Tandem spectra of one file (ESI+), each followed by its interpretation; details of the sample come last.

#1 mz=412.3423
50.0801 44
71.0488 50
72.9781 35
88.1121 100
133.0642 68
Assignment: Ion formula probably C24H46NO4+. The spectrum may be mixed. Eluted at 1.5 min. Collision energy 30.
Peak formulas, by exact mass: 71.0488 C4H7O+; 88.1121 C5H14N+; 133.0642 C9H9O+

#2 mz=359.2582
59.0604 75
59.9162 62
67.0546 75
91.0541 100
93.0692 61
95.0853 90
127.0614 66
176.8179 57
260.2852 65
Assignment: Ion formula probably C23H35O3+. The spectrum may be mixed. Eluted at 1.9 min. Collision energy 30.
Possible structures for C23H38O5 [M+H-2H2O]+ (probability): Gemeprost, CCCCC(C)(C)C(O)C=CC1C(O)CC(=O)C1CCCCC=CC(=O)OC, p=0.25; not listed, p=0.75
Peak formulas, by exact mass: 67.0546 C5H7+; 91.0541 C7H7+; 93.0692 C7H9+; 95.0853 C7H11+

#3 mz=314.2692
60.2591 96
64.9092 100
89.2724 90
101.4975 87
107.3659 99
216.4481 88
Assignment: Ion formula probably C18H36NO3+. A better scan would help confirm this. Much of the strong signal is not assigned to this ion. The spectrum may be mixed. Eluted at 2.2 min. Collision energy 30.

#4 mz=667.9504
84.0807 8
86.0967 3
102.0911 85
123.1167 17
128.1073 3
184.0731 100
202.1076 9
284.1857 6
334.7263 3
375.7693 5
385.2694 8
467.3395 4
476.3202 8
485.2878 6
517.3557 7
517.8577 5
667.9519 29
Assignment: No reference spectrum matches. Formula: undetermined. Low-mass fragments fit 123.1167 C9H15+, 102.0911 C5H12NO+, 84.0807 C5H10N+. The spectrum may be mixed. Eluted at 2.3 min. Collision energy 30.

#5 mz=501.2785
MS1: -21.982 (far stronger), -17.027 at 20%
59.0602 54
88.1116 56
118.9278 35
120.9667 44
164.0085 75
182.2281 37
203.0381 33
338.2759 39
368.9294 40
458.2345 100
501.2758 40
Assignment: The ion is C23H44NNaO7P+. What was isolated is the M+1 isotope of that ion. Eluted at 2.5 min. Collision energy 30.

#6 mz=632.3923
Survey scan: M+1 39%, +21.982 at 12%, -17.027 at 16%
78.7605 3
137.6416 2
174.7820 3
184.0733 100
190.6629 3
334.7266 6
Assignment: The ion is C32H59NO9P+. Class: Glycerophospholipids. A better scan would help confirm this. Eluted at 2.9 min. Collision energy 30.
Peak formulas, by exact mass: 184.0733 C5H15NO4P+

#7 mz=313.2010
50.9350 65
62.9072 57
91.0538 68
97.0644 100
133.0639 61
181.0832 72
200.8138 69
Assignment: Ion formula probably C17H29O5+. Another ion of the same compound would help confirm this. Much of the strong signal is not assigned to this ion. The spectrum may be mixed. Eluted at 2.9 min. Collision energy 30.

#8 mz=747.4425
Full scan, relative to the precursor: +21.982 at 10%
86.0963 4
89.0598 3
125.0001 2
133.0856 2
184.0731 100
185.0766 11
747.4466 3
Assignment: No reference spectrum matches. Tentative formulas, best first: C40H63N2O11+ 0.21. Eluted at 2.9 min. Collision energy 30.

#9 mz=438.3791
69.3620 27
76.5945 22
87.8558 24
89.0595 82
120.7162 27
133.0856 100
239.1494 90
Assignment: Ion C23H52NO6+, likely [M+NH4]+ of C23H48O6; structure open. Class: Organooxygen compounds. The spectrum may be mixed. Eluted at 3.0 min. Collision energy 30.
Possible structures for C23H48O6 [M+NH4]+ (probability): 2-[2-[2-[2-(2-tridecoxyethoxy)ethoxy]ethoxy]ethoxy]ethanol, CCCCCCCCCCCCCOCCOCCOCCOCCOCCO, p=0.15; CCCCCCCCCCCC(C)OCCOCCOCCOCCOCCO (in silico), p=0.05; not listed, p=0.80
Peak formulas, by exact mass: 239.1494 C10H23O6+

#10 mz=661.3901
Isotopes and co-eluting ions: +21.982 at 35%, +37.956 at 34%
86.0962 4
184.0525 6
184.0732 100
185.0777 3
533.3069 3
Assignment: The ion is C33H59NO10P+. What was isolated is the M+1 isotope of that ion. Eluted at 3.0 min. Collision energy 30.

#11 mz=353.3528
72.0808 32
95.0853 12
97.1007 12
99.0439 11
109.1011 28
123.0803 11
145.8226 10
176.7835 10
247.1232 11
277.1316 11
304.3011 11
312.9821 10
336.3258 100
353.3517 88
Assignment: Ion C22H45N2O+, likely [M+H]+ of C22H44N2O; structure open. The spectrum may be mixed. Eluted at 3.1 min. Collision energy 30.
Peak formulas, by exact mass: 72.0808 C4H10N+; 95.0853 C7H11+; 97.1007 C7H13+; 109.1011 C8H13+; 123.0803 C8H11O+; 336.3258 C22H42NO+ (NH3 lost); 353.3517 C22H45N2O+ precursor

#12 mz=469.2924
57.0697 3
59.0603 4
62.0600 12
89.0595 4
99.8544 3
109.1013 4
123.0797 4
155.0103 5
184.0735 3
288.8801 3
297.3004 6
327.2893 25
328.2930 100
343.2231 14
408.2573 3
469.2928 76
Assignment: Ion formula probably C27H42NaO5+. Another ion of the same compound would help confirm this. The spectrum may be mixed. Eluted at 3.7 min. Collision energy 30.

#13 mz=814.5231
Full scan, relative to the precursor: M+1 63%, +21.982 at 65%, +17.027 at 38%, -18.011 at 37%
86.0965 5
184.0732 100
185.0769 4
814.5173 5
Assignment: Ion formula probably C43H77NO11P+. Class: Glycerophospholipids. Eluted at 3.7 min. Collision energy 30.
Peak formulas, by exact mass: 86.0965 C5H12N+; 184.0732 C5H15NO4P+; 814.5173 C43H77NO11P+ precursor

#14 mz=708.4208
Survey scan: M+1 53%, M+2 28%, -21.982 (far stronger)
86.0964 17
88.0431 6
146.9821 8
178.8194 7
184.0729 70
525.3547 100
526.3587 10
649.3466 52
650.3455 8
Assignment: Ion formula probably C36H64NNaO9P+. Eluted at 3.7 min. Collision energy 30.
Possible structures for C36H64NO9P [M+Na]+ (probability): CCCCCCCCCCCCCCCC(=O)OCC(COP(=O)([O-])OCC[N+](C)(C)C)OC(=O)CCCCCOc1ccccc1 (in silico), p=0.13; not listed, p=0.87
Peak formulas, by exact mass: 86.0964 C5H12N+; 146.9821 C2H5NaO4P+; 649.3466 C33H55NaO9P+ (C3H9N lost)

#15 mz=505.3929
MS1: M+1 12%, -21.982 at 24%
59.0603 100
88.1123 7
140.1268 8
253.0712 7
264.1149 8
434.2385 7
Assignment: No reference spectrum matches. Formula: undetermined. Low-mass fragments fit 88.1123 C5H14N+, 59.0603 C2H7N2+. Eluted at 3.8 min. Collision energy 30.

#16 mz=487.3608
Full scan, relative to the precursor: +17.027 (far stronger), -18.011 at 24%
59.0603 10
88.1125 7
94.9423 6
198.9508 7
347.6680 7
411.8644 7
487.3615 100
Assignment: The ion is C25H52NaO7+. Another ion of the same compound would help confirm this. Eluted at 3.8 min. Collision energy 30.

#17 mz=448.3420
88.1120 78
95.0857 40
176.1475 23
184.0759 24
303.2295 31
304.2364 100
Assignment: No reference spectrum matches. Formula: undetermined. Low-mass fragments fit 95.0857 C7H11+, 88.1120 C5H14N+. The spectrum may be mixed. Eluted at 3.8 min. Collision energy 30.

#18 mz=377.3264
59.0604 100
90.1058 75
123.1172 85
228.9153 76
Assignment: The ion is C21H45O5+. A better scan would help confirm this. The spectrum may be mixed. Eluted at 3.9 min. Collision energy 30.

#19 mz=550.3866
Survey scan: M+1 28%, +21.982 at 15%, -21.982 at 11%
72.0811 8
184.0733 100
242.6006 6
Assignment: [M+H]+ of LPC 20:1, C28H56NO7P. A better scan would help confirm this. Eluted at 3.9 min. Collision energy 30.
Peak formulas, by exact mass: 72.0811 C4H10N+; 184.0733 C5H15NO4P+

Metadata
Sample origin: Caenorhabditis elegans
MS platform: Thermo Orbitrap ID-X Tribrid
Material: whole worms (day 1 adults)
Genotype: wild type
Medium: NGM plates with OP50, 51 mM NaCl
Time: day 1 adult
Method: positive mode lipidomics, C18
Run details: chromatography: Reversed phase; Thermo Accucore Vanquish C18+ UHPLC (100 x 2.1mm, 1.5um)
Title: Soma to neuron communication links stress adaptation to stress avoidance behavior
